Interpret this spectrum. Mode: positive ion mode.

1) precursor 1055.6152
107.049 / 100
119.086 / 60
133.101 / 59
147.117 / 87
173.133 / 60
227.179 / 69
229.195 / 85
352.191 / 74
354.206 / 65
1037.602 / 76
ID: Tentative composition C68H83N2O8+. This ion alone may not settle the call. Eluted at 9.6 min.
Fragment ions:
- 1037.602 = C68H81N2O7+ (H2O lost)
- 354.206 = C22H28NO3+
- 352.191 = C22H26NO3+
- 229.195 = C17H25+
- 227.179 = C17H23+
- 173.133 = C13H17+
- 147.117 = C11H15+
- 133.101 = C10H13+
- 119.086 = C9H11+
- 107.049 = C7H7O+

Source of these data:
Organism or sample type: Alternaria
Instrument: Q Exactive
Study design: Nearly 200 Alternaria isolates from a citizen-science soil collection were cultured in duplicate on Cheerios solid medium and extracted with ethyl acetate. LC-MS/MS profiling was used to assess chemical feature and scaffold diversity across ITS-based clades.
Extract: ethyl acetate
Method: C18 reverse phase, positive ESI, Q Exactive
Material: fungal culture extract
Time: 3 weeks
Project: Chemical and Genetic Fungal Diversity
